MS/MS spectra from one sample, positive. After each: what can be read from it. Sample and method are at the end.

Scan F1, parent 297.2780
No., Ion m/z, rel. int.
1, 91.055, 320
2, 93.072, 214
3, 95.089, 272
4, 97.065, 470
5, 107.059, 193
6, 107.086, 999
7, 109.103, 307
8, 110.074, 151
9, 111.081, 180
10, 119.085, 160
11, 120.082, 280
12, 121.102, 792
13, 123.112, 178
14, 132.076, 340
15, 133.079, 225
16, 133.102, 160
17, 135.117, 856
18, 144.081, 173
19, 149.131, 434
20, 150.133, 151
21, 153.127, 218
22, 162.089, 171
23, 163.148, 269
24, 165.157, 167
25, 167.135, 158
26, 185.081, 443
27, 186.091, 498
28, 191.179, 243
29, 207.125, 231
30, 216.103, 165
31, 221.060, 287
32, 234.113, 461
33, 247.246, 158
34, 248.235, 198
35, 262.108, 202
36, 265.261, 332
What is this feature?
Low-mass fragments fit 109.103 C8H13+, 93.072 C7H9+. Tentative formulas, best first: C19H37O2+ (score 0.27, explains 45%). tR 36 s.

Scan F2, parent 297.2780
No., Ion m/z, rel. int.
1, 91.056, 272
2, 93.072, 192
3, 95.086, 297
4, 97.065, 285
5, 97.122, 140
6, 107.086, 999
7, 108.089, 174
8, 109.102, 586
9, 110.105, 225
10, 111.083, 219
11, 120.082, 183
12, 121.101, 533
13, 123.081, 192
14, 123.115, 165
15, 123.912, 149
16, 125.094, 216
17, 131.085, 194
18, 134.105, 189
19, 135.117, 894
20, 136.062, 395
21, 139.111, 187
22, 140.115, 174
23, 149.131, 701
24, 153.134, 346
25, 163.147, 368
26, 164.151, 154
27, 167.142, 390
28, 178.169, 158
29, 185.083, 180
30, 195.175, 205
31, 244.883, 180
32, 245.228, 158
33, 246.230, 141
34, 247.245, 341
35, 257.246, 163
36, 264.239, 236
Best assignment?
Low-mass fragments fit 111.083 C7H11O+, 93.072 C7H9+. tR 69 s.

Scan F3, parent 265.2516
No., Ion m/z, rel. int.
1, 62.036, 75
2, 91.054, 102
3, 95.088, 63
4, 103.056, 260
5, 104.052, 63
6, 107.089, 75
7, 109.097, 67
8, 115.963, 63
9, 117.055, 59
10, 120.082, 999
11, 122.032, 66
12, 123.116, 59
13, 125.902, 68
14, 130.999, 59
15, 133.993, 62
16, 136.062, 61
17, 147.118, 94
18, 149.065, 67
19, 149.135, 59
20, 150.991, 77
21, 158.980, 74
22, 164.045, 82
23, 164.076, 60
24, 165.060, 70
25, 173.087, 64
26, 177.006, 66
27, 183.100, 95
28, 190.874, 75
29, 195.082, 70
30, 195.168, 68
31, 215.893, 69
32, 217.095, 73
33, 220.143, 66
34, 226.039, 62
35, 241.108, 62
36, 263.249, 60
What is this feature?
Unassigned. tR 97 s.

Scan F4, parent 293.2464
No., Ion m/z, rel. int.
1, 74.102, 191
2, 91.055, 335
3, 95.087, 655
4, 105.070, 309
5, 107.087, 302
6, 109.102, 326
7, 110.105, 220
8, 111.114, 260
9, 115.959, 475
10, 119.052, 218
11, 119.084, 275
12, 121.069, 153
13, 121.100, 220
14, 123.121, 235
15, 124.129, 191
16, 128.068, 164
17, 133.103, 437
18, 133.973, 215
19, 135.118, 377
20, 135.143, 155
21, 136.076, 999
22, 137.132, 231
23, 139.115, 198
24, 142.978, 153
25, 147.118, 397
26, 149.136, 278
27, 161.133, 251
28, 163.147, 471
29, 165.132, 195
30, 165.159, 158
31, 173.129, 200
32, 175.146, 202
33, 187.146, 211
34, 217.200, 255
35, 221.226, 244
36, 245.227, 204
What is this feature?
Low-mass fragments fit 135.118 C10H15+, 109.102 C8H13+, 107.087 C8H11+, 95.087 C7H11+. tR 103 s.

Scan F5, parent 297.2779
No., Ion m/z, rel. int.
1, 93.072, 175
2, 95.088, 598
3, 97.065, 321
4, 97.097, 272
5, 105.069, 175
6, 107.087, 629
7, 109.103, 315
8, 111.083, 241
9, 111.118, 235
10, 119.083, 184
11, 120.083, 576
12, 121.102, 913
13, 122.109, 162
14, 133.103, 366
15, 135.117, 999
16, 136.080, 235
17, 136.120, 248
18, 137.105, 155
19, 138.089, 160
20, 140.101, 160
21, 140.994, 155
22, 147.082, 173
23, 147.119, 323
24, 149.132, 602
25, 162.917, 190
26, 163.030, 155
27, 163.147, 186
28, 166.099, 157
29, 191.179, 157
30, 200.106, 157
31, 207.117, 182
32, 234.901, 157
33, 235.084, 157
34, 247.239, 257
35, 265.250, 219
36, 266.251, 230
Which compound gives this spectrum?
Tentative formulas, best first: C19H37O2+ (score 0.52, explains 52%). If right, neutral C19H36O2, [M+H]+. If C19H37O2+: assigned ions: 149.132 C11H17+, 147.119 C11H15+, 135.117 C10H15+, 133.103 C10H13+, 121.102 C9H13+, 111.118 C8H15+, 109.103 C8H13+, 107.087 C8H11+, 105.069 C8H9+, 97.065 C6H9O+, 93.072 C7H9+. tR 164 s.

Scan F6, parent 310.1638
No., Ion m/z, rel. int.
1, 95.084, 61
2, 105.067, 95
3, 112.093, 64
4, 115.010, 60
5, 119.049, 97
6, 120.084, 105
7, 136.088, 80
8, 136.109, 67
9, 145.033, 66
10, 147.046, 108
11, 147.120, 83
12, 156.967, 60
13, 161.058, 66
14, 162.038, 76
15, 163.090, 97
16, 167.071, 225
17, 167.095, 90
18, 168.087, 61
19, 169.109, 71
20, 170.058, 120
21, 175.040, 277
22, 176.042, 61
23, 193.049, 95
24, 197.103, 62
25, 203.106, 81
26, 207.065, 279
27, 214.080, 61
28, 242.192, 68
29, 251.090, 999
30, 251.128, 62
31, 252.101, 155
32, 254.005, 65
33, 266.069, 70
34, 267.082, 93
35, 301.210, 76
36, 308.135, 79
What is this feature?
Best ion formula, uncertain: C16H24NO5+. Class: Cinnamic acids and derivatives. Confidence 0.89. tR 171 s.
Peak formulas, by exact mass: 119.049: C8H7O+ (C8H17NO4 lost) | 147.046: C9H7O2+ (C7H17NO3 lost) | 167.071: C9H11O3+ (C7H13NO2 lost) | 168.087: C5H14NO5+ (C11H10 lost) | 193.049: C10H9O4+ (C6H15NO lost) | 203.106: C13H15O2+ (C3H9NO3 lost) | 207.065: C11H11O4+ (C5H13NO lost) | 251.090: C13H15O5+ (C3H9N lost) | 251.128: C14H19O4+ (C2H5NO lost)

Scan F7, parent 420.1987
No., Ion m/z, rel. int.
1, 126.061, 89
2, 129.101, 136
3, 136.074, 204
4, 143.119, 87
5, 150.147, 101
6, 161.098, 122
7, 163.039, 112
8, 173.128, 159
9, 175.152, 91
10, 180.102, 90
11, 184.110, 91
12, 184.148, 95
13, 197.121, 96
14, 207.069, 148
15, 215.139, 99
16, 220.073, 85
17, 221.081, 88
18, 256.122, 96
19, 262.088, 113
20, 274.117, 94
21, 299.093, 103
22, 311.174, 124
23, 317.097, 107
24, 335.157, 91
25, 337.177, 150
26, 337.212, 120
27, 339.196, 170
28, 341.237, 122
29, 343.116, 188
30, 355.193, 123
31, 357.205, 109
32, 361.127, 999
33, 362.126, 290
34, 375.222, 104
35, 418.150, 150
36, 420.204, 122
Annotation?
Precursor loses C3H9N to 361.127. Tentative formulas, best first: C18H34N3O4S2+ (score 0.10, explains 84%). tR 190 s.

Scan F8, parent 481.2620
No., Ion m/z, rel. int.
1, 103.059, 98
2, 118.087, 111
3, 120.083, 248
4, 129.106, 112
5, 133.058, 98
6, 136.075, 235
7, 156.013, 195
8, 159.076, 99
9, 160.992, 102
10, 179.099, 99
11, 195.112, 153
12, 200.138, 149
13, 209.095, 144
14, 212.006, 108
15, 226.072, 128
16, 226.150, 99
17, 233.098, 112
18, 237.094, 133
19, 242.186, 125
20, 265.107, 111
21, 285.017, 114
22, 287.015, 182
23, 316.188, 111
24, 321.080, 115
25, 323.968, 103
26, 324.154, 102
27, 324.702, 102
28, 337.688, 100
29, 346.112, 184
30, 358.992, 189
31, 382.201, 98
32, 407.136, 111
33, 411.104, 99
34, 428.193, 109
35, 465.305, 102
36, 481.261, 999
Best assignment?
Best ion formula, uncertain: C20H42NaO11+. This ion alone may not settle the call. Some main peaks are unassigned, so the spectrum may be mixed. tR 219 s.

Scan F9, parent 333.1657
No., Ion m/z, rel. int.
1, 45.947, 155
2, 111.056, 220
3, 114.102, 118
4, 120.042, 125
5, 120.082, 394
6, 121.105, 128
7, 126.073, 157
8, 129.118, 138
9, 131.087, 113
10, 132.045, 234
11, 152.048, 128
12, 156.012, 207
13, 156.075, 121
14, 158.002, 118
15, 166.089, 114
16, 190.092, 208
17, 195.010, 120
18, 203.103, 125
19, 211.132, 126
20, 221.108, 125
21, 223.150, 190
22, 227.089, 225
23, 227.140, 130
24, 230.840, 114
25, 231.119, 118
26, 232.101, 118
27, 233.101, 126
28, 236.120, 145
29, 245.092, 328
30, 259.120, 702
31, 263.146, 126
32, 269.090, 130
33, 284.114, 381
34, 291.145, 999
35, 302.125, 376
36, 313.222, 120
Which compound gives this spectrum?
Precursor loses CH5N to 302.125. Low-mass fragments fit 131.087 C10H11+, 120.082 C8H10N+, 111.056 C5H7N2O+. Commonly read as 120.082 (phenylalanine immonium), though other structures fit. tR 223 s.

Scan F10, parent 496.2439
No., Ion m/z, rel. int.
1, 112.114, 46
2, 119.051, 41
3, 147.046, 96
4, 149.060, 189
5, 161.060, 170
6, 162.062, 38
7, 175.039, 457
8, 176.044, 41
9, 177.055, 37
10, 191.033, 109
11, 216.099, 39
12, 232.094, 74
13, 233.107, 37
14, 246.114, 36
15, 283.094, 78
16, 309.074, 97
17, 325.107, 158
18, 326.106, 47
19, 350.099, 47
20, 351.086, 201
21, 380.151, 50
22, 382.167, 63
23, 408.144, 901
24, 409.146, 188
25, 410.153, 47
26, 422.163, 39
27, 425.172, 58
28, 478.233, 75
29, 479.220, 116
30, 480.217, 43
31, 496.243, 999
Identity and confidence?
Likely formula C27H33N3O6 ([M+H]+, ion C27H34N3O6+). A better scan would help confirm this. Confidence 0.72. tR 223 s.
Peak formulas, by exact mass: 112.114: C7H14N+ | 119.051: C8H7O+ | 147.046: C9H7O2+ | 149.060: C9H9O2+ | 161.060: C10H9O2+ | 175.039: C10H7O3+ | 177.055: C10H9O3+ | 216.099: C8H14N3O4+ | 232.094: C8H14N3O5+ | 233.107: C16H13N2+ | 246.114: C14H16NO3+ | 283.094: C12H15N2O6+ | 309.074: C18H13O5+ (C9H21N3O lost) | 325.107: C19H17O5+ (C8H17N3O lost) | 326.106: C18H16NO5+ (C9H18N2O lost) | 351.086: C20H15O6+ (C7H19N3 lost) | 380.151: C22H22NO5+ (C5H12N2O lost) | 382.167: C22H24NO5+ (C5H10N2O lost) | 408.144: C23H22NO6+ (C4H12N2 lost) | 422.163: C24H24NO6+ (C3H10N2 lost) | 425.172: C23H25N2O6+ (C4H9N lost) | 478.233: C27H32N3O5+ (H2O lost) | 479.220: C27H31N2O6+ (NH3 lost) | 480.217: C26H30N3O6+ (CH4 lost) | 496.243: C27H34N3O6+ precursor
Chance of each structure for C27H33N3O6 [M+H]+: COc1ccc2cc1Oc1cc(cc(OC)c1O)C=CC(=O)NCCCCNCCCNC(=O)C=C2, p=5% | COc1cc2cc(OC)c1C=CC(=O)NCCCCNCCCNC(=O)C=Cc1ccc(O)c(c1)O2, p=3% | COc1cc2ccc1Oc1cc(cc(OC)c1O)C=CC(=O)NCCCCNCCCNC(=O)C=C2 (in silico), p=3% | other, p=89%

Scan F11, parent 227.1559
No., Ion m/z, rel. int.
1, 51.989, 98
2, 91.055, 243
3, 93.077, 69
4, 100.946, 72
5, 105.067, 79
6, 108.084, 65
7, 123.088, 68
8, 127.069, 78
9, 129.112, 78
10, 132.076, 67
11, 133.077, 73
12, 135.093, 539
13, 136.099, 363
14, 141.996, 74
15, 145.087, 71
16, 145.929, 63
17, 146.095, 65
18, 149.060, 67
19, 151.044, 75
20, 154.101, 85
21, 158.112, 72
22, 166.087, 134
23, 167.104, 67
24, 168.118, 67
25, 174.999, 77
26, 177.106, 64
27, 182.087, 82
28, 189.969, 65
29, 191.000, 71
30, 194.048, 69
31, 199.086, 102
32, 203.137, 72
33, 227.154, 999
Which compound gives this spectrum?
Low-mass fragments fit 91.055 C7H7+. Commonly read as 91.055 (benzyl or tropylium), though other structures fit. Tentative formulas, best first: C15H19N2+ (score 0.14, explains 31%). tR 228 s.

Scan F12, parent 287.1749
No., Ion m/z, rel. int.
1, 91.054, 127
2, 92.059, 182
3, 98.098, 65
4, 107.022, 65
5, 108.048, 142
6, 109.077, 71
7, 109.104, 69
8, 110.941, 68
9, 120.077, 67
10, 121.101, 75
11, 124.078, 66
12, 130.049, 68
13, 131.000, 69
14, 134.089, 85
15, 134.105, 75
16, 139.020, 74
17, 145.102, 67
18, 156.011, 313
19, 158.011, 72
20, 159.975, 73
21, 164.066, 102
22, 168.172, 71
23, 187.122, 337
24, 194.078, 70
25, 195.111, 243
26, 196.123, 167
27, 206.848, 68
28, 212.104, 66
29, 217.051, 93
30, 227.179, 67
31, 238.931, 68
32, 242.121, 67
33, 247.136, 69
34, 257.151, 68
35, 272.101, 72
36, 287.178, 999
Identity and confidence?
Low-mass fragments fit 124.078 C7H10NO+, 109.077 C6H9N2+, 98.098 C6H12N+. tR 243 s.

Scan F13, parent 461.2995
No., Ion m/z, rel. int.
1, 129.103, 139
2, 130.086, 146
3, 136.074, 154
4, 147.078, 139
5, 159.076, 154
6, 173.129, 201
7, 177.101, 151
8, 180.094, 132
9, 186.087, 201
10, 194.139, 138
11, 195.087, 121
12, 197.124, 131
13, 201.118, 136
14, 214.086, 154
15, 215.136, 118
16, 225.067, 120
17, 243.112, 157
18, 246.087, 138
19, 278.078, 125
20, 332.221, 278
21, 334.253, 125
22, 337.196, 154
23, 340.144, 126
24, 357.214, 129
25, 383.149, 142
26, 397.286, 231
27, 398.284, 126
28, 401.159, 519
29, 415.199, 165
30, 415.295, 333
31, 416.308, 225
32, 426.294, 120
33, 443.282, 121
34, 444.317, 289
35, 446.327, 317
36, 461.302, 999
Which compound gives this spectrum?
Precursor loses CH2O2 to 415.295, CH2O2 + H2O to 397.286. tR 244 s.

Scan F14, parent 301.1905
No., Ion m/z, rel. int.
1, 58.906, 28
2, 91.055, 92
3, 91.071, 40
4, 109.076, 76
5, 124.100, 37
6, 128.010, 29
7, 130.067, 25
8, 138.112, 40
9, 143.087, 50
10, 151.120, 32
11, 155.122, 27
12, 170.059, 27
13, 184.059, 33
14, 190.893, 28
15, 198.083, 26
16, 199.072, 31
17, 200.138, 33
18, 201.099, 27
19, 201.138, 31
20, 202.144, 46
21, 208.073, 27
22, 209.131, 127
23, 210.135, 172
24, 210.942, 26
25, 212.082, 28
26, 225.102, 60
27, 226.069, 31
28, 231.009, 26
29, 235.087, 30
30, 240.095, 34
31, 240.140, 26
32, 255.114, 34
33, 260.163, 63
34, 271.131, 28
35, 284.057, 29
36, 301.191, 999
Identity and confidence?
Low-mass fragments fit 143.087 C11H11+. Tentative formulas, best first: C18H25N2O2+ (score 0.39, explains 49%). tR 254 s.

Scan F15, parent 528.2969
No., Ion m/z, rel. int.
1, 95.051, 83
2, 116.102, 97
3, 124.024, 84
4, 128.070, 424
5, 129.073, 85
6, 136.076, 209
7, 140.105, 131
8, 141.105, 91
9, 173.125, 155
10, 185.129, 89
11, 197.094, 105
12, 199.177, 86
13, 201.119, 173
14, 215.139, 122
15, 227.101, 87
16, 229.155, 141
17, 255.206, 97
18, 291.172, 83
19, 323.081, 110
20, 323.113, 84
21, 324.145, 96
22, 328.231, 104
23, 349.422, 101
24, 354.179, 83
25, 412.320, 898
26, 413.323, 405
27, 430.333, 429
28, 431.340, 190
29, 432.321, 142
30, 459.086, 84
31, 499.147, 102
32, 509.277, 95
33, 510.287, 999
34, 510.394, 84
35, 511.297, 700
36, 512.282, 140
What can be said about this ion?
Precursor loses H2O to 510.287. Low-mass fragments fit 141.105 C7H13N2O+. tR 267 s.

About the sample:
Organism or sample type: Homo sapiens
Acquired on: maXis
Study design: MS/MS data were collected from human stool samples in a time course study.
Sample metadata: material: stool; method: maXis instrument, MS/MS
Study: Human Stool Study from Human Stool
MassIVE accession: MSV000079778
